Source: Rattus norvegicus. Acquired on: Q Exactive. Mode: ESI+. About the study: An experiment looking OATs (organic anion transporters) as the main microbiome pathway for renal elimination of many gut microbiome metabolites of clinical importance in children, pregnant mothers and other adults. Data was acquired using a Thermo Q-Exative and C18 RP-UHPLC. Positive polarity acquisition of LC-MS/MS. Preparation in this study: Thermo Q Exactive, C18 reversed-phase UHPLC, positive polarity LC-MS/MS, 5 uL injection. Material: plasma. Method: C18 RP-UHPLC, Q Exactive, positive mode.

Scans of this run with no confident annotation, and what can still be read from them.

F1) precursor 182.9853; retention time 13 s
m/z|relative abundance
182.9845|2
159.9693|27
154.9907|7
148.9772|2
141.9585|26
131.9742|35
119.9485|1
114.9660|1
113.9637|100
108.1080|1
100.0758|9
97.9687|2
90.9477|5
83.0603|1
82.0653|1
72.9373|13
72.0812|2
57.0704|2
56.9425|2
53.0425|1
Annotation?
Reads as inorganic or metal-containing ion. Estimated probability 0.80.

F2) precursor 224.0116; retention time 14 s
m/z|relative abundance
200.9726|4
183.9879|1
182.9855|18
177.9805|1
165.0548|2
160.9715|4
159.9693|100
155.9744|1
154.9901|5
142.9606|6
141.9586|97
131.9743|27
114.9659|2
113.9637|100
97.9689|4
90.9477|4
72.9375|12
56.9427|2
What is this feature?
Reads as inorganic or metal-containing ion. Estimated probability 0.80.

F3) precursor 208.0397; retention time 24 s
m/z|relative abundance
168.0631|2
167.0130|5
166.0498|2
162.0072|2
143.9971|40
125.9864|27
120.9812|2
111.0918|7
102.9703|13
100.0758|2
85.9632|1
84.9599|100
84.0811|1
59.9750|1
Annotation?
Probably not a sample metabolite as such: calcium adduct ion, CaC7H10N3O2+. Estimated probability 0.60.

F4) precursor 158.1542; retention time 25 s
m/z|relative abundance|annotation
158.1541|82|precursor
132.0653|3|
118.0864|47|
116.0706|27|
114.0660|3|
113.0708|3|
112.0755|3|
111.0915|2|
102.0915|22|C5H12NO+ loss of C4H8
100.0757|2|
100.0393|3|
97.0762|2|
87.0554|4|
85.0762|3|
83.0605|3|
76.0397|2|
75.0557|2|
74.0602|3|
72.0811|100|C4H10N+ loss of C5H10O
72.0448|2|
71.0490|2|
70.0655|7|C4H8N+ loss of C5H12O
68.0497|2|
59.0608|4|
58.0655|3|
57.0705|3|
56.0501|3|
55.0548|2|
Which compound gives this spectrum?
C9H20NO+; most likely C9H19NO as [M+H]+. No structure assigned. Estimated probability 0.76.

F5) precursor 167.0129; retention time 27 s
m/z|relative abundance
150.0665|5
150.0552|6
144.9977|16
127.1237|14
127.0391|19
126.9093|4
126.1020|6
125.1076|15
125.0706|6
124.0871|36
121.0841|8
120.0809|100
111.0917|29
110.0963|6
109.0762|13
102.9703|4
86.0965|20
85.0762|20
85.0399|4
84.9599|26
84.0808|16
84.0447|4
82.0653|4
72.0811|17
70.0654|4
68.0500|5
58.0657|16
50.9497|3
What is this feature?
Reads as inorganic or metal-containing ion. This scan alone may not settle the call. Estimated probability 0.76.

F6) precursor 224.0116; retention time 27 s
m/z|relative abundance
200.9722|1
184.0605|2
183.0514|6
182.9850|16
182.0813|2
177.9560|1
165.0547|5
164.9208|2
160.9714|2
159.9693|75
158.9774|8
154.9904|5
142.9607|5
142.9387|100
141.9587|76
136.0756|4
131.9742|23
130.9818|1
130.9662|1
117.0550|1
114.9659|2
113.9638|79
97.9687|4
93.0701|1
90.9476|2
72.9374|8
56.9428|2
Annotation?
Reads as inorganic or metal-containing ion. Estimated probability 0.80.

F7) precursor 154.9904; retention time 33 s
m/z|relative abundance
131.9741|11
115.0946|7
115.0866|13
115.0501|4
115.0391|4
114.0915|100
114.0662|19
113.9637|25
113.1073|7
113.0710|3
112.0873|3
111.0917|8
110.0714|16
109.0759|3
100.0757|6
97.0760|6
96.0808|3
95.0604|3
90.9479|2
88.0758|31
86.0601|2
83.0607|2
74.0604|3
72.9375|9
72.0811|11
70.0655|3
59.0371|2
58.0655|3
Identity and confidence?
Probably not a sample metabolite as such: iron adduct ion, FeC4H7N2O+. This scan alone may not settle the call. Estimated probability 0.90.

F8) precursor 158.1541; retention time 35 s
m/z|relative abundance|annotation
158.1541|74|precursor
140.0804|3|
140.0712|18|
118.0864|39|
117.0665|2|
116.0708|27|
113.1073|4|
113.0713|3|
112.0760|4|
102.0916|21|C5H12NO+ loss of C4H8
100.0755|8|C5H10NO+ loss of C4H10
99.0556|4|
98.0603|19|
90.9765|3|
87.0554|12|
85.0763|4|
84.0811|3|
83.0606|4|
76.0396|8|
75.0555|3|
72.0811|100|C4H10N+ loss of C5H10O
72.0445|3|
70.0654|13|C4H8N+ loss of C5H12O
60.0449|3|
59.0608|8|
58.0656|3|
57.0704|4|C4H9+ loss of C5H11NO
56.9653|4|
Best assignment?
C9H20NO+; most likely C9H19NO as [M+H]+. No structure assigned. Estimated probability 0.77.

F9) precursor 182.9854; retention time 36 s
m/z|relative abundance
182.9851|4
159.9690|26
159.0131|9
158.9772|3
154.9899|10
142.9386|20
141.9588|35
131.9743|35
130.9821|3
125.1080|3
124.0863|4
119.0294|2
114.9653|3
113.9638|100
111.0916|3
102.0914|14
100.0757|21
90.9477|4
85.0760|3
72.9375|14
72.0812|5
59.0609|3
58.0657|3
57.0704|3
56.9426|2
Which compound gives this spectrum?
Reads as inorganic or metal-containing ion. Estimated probability 0.80.

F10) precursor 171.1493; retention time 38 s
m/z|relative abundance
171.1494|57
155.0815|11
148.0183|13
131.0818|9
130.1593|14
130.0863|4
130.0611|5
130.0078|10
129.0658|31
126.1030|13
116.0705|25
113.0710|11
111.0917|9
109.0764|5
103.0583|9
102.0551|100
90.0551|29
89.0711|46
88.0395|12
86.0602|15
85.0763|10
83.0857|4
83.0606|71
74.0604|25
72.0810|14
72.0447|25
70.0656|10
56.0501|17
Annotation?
Ion formula C9H19N2O+; adduct and structure open. This scan alone may not settle the call.

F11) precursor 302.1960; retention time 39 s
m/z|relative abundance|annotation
302.1956|80|precursor
300.1422|3|
213.9691|5|
211.9090|3|
195.9588|4|
183.2160|2|
128.1074|3|
123.9420|2|
123.1171|24|C9H15+ loss of C6H13NO5
103.0947|4|
102.0915|100|C5H12NO+
90.9896|2|
84.0809|3|
81.0701|3|
62.0605|4|
57.0706|2|
What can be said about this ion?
[M+H]+ of C15H27NO5; best candidate, uncertain: CC1(C)CC(OC(=O)CCC(=O)O)CC(C)(C)N1CCO. Estimated probability 0.64.
Chance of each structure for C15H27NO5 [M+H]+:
CC1(C)CC(OC(=O)CCC(=O)O)CC(C)(C)N1CCO 64%
CC1(C)CC(O)CC(C)(C)N1CCOC(=O)CCC(=O)O 5%
CCON1C(C)(C)CC(OC(=O)CCC(=O)O)CC1(C)C 4%
CC(O)N1C(C)(C)CC(OC(=O)CCC(=O)O)CC1(C)C 3%
other 24%

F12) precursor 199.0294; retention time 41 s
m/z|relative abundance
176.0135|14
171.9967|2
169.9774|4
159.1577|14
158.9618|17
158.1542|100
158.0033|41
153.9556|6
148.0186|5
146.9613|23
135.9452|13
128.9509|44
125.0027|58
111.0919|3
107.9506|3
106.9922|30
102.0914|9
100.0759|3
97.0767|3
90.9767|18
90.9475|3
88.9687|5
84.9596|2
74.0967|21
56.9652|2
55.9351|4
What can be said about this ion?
Probably not a sample metabolite as such: iron adduct ion, FeC7H13NO2+. Estimated probability 0.97.

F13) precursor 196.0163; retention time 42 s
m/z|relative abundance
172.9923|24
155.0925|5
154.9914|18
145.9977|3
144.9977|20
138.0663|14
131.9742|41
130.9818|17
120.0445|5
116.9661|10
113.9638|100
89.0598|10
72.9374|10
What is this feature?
Reads as metal adduct ion. Estimated probability 0.68.

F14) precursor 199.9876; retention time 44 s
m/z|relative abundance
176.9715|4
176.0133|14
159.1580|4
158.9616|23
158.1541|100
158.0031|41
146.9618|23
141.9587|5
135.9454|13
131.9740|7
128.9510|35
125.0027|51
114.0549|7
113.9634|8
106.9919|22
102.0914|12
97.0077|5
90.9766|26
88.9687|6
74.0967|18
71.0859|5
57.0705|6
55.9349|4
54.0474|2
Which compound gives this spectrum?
Probably not a sample metabolite as such: iron adduct ion, FeC5H8N2O3+. Estimated probability 0.93.

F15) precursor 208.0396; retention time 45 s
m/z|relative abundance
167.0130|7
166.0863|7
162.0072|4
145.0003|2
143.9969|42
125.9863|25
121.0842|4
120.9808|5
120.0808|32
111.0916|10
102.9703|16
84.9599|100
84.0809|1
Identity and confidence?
Reads as inorganic or metal-containing ion. Estimated probability 0.80.

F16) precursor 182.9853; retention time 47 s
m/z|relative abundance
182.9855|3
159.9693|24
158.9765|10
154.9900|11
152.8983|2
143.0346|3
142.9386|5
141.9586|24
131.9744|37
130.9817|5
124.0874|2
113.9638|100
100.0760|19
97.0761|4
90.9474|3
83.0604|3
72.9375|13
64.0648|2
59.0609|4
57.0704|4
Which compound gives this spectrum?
Reads as inorganic or metal-containing ion. Estimated probability 0.80.

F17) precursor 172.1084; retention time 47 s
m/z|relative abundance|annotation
172.1086|15|precursor
155.0819|17|C7H11N2O2+ loss of NH3
150.0143|81|
148.0182|8|
132.1021|50|C6H14NO2+ loss of CN2
132.0036|21|
131.0814|14|C5H11N2O2+ loss of C2H3N
130.1592|15|
126.1026|5|C6H12N3+ loss of CH2O2
122.0193|36|
116.0708|36|C5H10NO2+ loss of C2H4N2
113.0711|17|C5H9N2O+ loss of C2H5NO
111.0917|8|C6H11N2+ loss of CH3NO2
109.1012|6|
109.0763|8|C6H9N2+ loss of CH5NO2
102.0553|8|C4H8NO2+ loss of C3H6N2
98.0183|7|
90.9766|24|
90.0549|45|C3H8NO2+ loss of C4H6N2
89.0709|40|C3H9N2O+ loss of C4H5NO
86.0966|100|C5H12N+ loss of C2H2N2O2
86.0603|18|C4H8NO+ loss of C3H6N2O
83.0606|18|C4H7N2+ loss of C3H7NO2
72.0811|8|C4H10N+ loss of C3H4N2O2
72.0448|21|C3H6NO+ loss of C4H8N2O
70.0654|15|C4H8N+ loss of C3H6N2O2
59.0609|9|C2H7N2+ loss of C5H7NO2
58.0656|7|C3H8N+ loss of C4H6N2O2
What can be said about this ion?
Tentative composition C7H14N3O2+. Estimated probability 0.73.

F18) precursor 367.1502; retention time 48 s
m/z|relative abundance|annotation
367.1499|10|precursor
349.1381|8|C17H21N2O6+ loss of H2O
247.1091|7|C13H15N2O3+ loss of C4H8O4
230.0806|9|C13H12NO3+ loss of C4H11NO4
229.0974|40|C13H13N2O2+ loss of C4H10O5
205.0985|8|
189.8464|7|
188.0710|100|C11H10NO2+ loss of C6H13NO5
146.0599|14|C9H8NO+
144.0807|8|C10H10N+
132.0809|10|C9H10N+
130.0651|8|C9H8N+
85.0286|6|C4H5O2+
75.0100|6|
66.0595|7|
What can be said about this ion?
[M+H]+ of C17H22N2O7; a weak lead is 1-beta-D-Glucopyranosyl-L-tryptophan, NC(Cc1cn(C2OC(CO)C(O)C(O)C2O)c2ccccc12)C(=O)O or something close to it. Estimated probability 0.53.
Chance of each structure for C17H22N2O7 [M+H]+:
Tryptophan 2-C-mannoside, NC(Cc1c(C2OC(CO)C(O)C(O)C2O)[nH]c2ccccc12)C(=O)O 11%
1-beta-D-Glucopyranosyl-L-tryptophan, NC(Cc1cn(C2OC(CO)C(O)C(O)C2O)c2ccccc12)C(=O)O 6%
other 83%

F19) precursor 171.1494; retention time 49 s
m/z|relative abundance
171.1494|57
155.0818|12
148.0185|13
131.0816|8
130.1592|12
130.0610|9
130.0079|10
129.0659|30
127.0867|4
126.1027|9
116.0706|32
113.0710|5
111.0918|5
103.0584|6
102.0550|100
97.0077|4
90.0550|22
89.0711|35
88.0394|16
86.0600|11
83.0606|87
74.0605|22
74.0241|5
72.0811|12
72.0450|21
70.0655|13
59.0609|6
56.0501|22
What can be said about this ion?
Tentative composition C9H19N2O+. The call may need more than this one scan.
